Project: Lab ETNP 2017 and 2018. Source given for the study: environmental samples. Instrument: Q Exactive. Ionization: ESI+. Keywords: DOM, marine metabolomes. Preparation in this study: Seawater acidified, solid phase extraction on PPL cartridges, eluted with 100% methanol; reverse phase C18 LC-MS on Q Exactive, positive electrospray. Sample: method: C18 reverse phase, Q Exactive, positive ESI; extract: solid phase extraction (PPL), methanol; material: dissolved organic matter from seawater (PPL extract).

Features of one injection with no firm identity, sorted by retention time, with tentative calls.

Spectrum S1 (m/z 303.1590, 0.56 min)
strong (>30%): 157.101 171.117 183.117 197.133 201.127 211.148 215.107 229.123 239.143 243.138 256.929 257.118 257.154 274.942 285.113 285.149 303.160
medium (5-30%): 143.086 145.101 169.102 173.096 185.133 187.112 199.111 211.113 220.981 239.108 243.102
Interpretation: The ion is C18H23O4+.
Peak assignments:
- 143.086 = C11H11+
- 145.101 = C11H13+
- 157.101 = C12H13+
- 169.102 = C13H13+
- 171.117 = C13H15+
- 173.096 = C12H13O+
- 183.117 = C14H15+
- 185.133 = C14H17+
- 187.112 = C13H15O+
- 197.133 = C15H17+
- 199.111 = C14H15O+
- 201.127 = C14H17O+
- 211.113 = C15H15O+ loss of C3H8O3
- 211.148 = C16H19+ loss of C2H4O4
- 215.107 = C14H15O2+ loss of C4H8O2
- 229.123 = C15H17O2+ loss of C3H6O2
- 239.108 = C16H15O2+ loss of C2H8O2
- 239.143 = C17H19O+ loss of CH2O2 + H2O
- 243.102 = C15H15O3+ loss of C3H8O
- 243.138 = C16H19O2+ loss of C2H4O2
- 257.118 = C16H17O3+ loss of C2H6O
- 257.154 = C17H21O2+ loss of CH2O2
- 285.149 = C18H21O3+ loss of H2O
- 303.160 = C18H23O4+ precursor

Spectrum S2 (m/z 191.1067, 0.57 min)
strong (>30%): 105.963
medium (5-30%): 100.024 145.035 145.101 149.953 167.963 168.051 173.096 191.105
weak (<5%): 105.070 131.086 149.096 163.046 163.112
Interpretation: Tentative composition C12H15O2+. Much of the strong signal is not assigned to this ion.

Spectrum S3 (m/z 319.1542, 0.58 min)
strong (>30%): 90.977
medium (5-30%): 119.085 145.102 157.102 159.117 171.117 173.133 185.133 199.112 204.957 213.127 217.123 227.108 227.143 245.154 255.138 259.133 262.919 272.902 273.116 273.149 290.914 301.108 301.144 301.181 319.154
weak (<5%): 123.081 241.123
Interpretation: The ion is C18H23O5+. Much of the strong signal is not assigned to this ion.

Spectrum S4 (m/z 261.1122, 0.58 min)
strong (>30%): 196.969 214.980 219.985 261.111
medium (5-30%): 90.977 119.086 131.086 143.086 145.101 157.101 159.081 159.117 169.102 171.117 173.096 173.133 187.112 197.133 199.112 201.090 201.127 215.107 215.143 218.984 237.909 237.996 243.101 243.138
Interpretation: The ion is C15H17O4+.

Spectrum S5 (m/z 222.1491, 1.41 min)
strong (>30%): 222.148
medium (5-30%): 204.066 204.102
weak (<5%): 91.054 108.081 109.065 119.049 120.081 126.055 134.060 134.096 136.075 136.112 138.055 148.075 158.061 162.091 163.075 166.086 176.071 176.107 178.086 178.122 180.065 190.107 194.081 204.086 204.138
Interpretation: Tentative composition C13H20NO2+.
Peak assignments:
- 91.054 = C7H7+
- 108.081 = C7H10N+
- 109.065 = C7H9O+
- 119.049 = C8H7O+
- 120.081 = C8H10N+
- 126.055 = C6H8NO2+ loss of C7H12
- 134.060 = C8H8NO+ loss of C5H12O
- 134.096 = C9H12N+ loss of C4H8O2
- 136.075 = C8H10NO+ loss of C5H10O
- 136.112 = C9H14N+ loss of C4H6O2
- 138.055 = C7H8NO2+ loss of C6H12
- 148.075 = C9H10NO+ loss of C4H10O
- 162.091 = C10H12NO+ loss of C3H8O
- 163.075 = C10H11O2+ loss of C3H9N
- 166.086 = C9H12NO2+ loss of C4H8
- 176.107 = C11H14NO+ loss of C2H6O
- 178.086 = C10H12NO2+ loss of C3H8
- 178.122 = C11H16NO+ loss of C2H4O
- 204.138 = C13H18NO+ loss of H2O
- 222.148 = C13H20NO2+ precursor

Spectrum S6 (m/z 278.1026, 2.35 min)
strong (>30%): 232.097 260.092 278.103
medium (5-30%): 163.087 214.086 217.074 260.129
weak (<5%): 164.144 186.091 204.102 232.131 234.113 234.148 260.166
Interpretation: C14H16NO5+; most likely C14H15NO5 as [M+H]+. No structure assigned.
Peak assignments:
- 186.091 = C12H12NO+ loss of C2H4O4
- 204.102 = C12H14NO2+ loss of C2H2O3
- 214.086 = C13H12NO2+ loss of CH2O2 + H2O
- 217.074 = C12H11NO3+•
- 232.097 = C13H14NO3+ loss of CH2O2
- 234.113 = C13H16NO3+ loss of CO2
- 260.092 = C14H14NO4+ loss of H2O
- 278.103 = C14H16NO5+ precursor

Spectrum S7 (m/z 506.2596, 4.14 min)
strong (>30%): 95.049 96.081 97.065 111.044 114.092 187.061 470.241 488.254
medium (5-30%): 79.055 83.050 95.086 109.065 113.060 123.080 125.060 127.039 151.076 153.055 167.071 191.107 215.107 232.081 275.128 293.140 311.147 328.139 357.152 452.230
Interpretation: C23H40NO11+; most likely C23H39NO11 as [M+H]+. No structure assigned.
Peak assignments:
- 79.055 = C6H7+
- 83.050 = C5H7O+
- 95.049 = C6H7O+
- 95.086 = C7H11+
- 96.081 = C6H10N+
- 97.065 = C6H9O+
- 109.065 = C7H9O+
- 111.044 = C6H7O2+
- 113.060 = C6H9O2+
- 114.092 = C6H12NO+
- 125.060 = C7H9O2+
- 127.039 = C6H7O3+
- 151.076 = C9H11O2+
- 153.055 = C8H9O3+
- 167.071 = C9H11O3+
- 187.061 = C8H11O5+
- 191.107 = C12H15O2+
- 215.107 = C14H15O2+
- 232.081 = C9H14NO6+
- 275.128 = C16H19O4+
- 328.139 = C15H22NO7+

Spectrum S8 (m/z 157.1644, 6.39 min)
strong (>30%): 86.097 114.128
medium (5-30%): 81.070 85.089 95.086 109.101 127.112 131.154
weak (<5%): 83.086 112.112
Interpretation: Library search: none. No confident formula.
